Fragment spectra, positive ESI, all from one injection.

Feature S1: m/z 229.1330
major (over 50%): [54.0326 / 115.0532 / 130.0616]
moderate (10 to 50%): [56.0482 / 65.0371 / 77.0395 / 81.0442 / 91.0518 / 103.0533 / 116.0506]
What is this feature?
Peaks explained: 115.0532 C9H7+, 54.0326 C3H4N+. Ion C14H17N2O+, likely [M+H]+ of C14H16N2O; structure open. tR 1.8 min.
Ranked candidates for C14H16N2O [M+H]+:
  1-(3-cyclopropylimidazol-4-yl)-2-phenylethanol, OC(Cc1ccccc1)c1cncn1C1CC1 0.13
  something else 0.87

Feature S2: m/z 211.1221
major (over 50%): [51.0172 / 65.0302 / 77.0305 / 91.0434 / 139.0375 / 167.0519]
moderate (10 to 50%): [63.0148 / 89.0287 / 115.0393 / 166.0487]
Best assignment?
Tentative composition C14H15N2+. A better scan would help confirm this. Much of the strong signal is not assigned to this ion. tR 1.9 min.

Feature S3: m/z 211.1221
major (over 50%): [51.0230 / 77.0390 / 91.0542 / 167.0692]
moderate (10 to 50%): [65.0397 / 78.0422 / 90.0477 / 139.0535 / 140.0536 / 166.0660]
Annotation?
Neutral losses: C2H7N to 166.0660. Main product ions: 77.0390 C6H5+, 51.0230 C4H3+. Ion C14H15N2+, likely [M+H]+ of C14H14N2; structure open. tR 1.9 min.
Ranked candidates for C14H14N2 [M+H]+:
  N,N-diphenylaziridin-1-amine, c1ccc(N(c2ccccc2)N2CC2)cc1 0.07
  2-ethenyl-1,1-diphenylhydrazine, C=CNN(c1ccccc1)c1ccccc1 0.05
  something else 0.88

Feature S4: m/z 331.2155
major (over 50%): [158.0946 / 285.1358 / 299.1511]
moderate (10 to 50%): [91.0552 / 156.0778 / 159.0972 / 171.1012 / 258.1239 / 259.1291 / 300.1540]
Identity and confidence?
Tentative composition C23H27N2+. A better scan would help confirm this. Much of the strong signal is not assigned to this ion. tR 1.8 min.

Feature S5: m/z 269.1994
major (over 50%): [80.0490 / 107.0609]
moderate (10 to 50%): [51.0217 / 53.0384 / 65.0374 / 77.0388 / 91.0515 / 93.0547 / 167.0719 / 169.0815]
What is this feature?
Assigned ions: 107.0609 C6H7N2+, 80.0490 C5H6N+, 65.0374 C5H5+, 51.0217 C4H3+. Likely 6PPD, CC(C)CC(C)Nc1ccc(Nc2ccccc2)cc1 (C18H24N2, [M+H]+). Likely class: Organonitrogen compounds. tR 1.9 min.
Ranked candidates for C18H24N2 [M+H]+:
  6PPD, CC(C)CC(C)Nc1ccc(Nc2ccccc2)cc1 0.85
  4-N-hexan-2-yl-1-N-phenylbenzene-1,4-diamine, CCCCC(C)Nc1ccc(Nc2ccccc2)cc1 0.04
  something else 0.11

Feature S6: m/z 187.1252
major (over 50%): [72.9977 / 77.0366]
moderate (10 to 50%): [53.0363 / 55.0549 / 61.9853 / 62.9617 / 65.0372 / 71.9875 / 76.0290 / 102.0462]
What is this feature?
Ion C9H19N2S+, likely [M+H]+ of C9H18N2S; structure open. A better scan would help confirm this. tR 1.8 min.

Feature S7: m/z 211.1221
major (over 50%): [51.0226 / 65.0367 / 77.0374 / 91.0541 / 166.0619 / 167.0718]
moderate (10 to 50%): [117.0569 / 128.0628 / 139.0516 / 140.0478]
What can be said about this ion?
Assigned ions: 91.0541 C7H7+, 77.0374 C6H5+, 51.0226 C4H3+. Ion C14H15N2+, likely [M+H]+ of C14H14N2; structure open. tR 1.9 min.
Ranked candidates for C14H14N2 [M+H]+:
  N,N-diphenylaziridin-1-amine, c1ccc(N(c2ccccc2)N2CC2)cc1 0.07
  2-ethenyl-1,1-diphenylhydrazine, C=CNN(c1ccccc1)c1ccccc1 0.05
  something else 0.88

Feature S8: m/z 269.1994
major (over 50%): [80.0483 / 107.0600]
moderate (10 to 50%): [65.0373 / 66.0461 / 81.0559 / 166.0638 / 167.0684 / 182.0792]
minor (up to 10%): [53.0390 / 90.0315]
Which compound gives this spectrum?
Ion C18H25N2+, likely [M+H]+ of C18H24N2; structure open. A better scan would help confirm this. tR 1.9 min.
Ranked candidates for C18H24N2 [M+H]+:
  6PPD, CC(C)CC(C)Nc1ccc(Nc2ccccc2)cc1 0.22
  4-N-hexan-2-yl-1-N-phenylbenzene-1,4-diamine, CCCCC(C)Nc1ccc(Nc2ccccc2)cc1 0.11
  something else 0.67

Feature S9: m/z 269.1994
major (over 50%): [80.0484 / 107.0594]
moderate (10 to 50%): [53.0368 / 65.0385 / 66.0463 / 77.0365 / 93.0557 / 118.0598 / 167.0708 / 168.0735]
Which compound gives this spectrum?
Ion C18H25N2+, likely [M+H]+ of C18H24N2; structure open. A better scan would help confirm this. tR 1.9 min.
Ranked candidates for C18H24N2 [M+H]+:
  6PPD, CC(C)CC(C)Nc1ccc(Nc2ccccc2)cc1 0.22
  4-N-hexan-2-yl-1-N-phenylbenzene-1,4-diamine, CCCCC(C)Nc1ccc(Nc2ccccc2)cc1 0.11
  something else 0.67

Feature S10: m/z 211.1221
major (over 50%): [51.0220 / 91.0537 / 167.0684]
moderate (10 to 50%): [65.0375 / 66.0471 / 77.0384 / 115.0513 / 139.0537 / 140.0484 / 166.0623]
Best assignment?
Assigned ions: 139.0537 C11H7+, 91.0537 C7H7+, 77.0384 C6H5+, 51.0220 C4H3+. Ion C14H15N2+, likely [M+H]+ of C14H14N2; structure open. tR 1.9 min.
Ranked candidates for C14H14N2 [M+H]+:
  N,N-diphenylaziridin-1-amine, c1ccc(N(c2ccccc2)N2CC2)cc1 0.07
  2-ethenyl-1,1-diphenylhydrazine, C=CNN(c1ccccc1)c1ccccc1 0.05
  something else 0.88

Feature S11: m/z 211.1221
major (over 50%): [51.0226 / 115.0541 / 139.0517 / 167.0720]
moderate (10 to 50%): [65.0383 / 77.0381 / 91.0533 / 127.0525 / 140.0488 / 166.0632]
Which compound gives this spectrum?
Neutral losses: C2H7N to 166.0632. Assigned ions: 166.0632 C12H8N+, 140.0488 C10H6N+, 115.0541 C9H7+, 91.0533 C7H7+, 77.0381 C6H5+, 51.0226 C4H3+. Ion C14H15N2+, likely [M+H]+ of C14H14N2; structure open. tR 1.9 min.
Ranked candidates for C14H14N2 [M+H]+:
  N,N-diphenylaziridin-1-amine, c1ccc(N(c2ccccc2)N2CC2)cc1 0.07
  2-ethenyl-1,1-diphenylhydrazine, C=CNN(c1ccccc1)c1ccccc1 0.05
  something else 0.88

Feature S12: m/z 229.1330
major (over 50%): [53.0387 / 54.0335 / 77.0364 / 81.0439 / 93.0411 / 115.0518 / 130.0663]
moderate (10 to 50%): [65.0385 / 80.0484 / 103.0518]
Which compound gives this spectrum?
Fragment formulas: 81.0439 C4H5N2+, 54.0335 C3H4N+. Ion C14H17N2O+, likely [M+H]+ of C14H16N2O; structure open. Much of the strong signal is not assigned to this ion. tR 1.8 min.

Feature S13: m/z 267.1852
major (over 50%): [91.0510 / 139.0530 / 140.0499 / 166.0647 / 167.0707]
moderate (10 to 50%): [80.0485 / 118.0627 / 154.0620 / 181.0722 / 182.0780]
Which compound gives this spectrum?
Probably not a sample metabolite as such: calcium adduct ion, CaC14H29NO+. tR 1.8 min.

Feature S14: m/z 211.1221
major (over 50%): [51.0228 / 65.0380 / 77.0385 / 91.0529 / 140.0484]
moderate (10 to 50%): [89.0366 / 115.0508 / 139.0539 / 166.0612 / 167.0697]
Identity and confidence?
Main product ions: 140.0484 C10H6N+, 139.0539 C11H7+, 91.0529 C7H7+, 77.0385 C6H5+, 65.0380 C5H5+, 51.0228 C4H3+. Ion C14H15N2+, likely [M+H]+ of C14H14N2; structure open. tR 1.9 min.
Ranked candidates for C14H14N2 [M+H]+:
  N,N-diphenylaziridin-1-amine, c1ccc(N(c2ccccc2)N2CC2)cc1 0.07
  2-ethenyl-1,1-diphenylhydrazine, C=CNN(c1ccccc1)c1ccccc1 0.05
  something else 0.88

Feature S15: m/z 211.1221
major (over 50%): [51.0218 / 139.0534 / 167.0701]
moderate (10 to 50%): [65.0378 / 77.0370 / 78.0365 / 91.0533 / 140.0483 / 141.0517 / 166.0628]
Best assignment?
Assigned ions: 139.0534 C11H7+, 91.0533 C7H7+, 77.0370 C6H5+, 51.0218 C4H3+. Ion C14H15N2+, likely [M+H]+ of C14H14N2; structure open. tR 1.9 min.
Ranked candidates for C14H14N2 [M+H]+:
  N,N-diphenylaziridin-1-amine, c1ccc(N(c2ccccc2)N2CC2)cc1 0.07
  2-ethenyl-1,1-diphenylhydrazine, C=CNN(c1ccccc1)c1ccccc1 0.05
  something else 0.88

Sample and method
Organism: Antarctic bacteria
Acquired on: Agilent QTOF
Medium: YES
Title: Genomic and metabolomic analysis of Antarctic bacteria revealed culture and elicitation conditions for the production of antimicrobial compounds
